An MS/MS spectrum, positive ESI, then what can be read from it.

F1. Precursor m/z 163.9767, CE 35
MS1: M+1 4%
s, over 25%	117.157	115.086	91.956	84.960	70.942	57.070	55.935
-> Probably not a sample metabolite as such: iron adduct ion, FeC3H8O4+. A better scan would help confirm this. RT 3.5 min.

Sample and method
Organism: Vibrio cholerae
MS platform: Thermo Fusion Orbitrap
Material: bacterial cells
Method: rp pos
Strain: N16961 background
This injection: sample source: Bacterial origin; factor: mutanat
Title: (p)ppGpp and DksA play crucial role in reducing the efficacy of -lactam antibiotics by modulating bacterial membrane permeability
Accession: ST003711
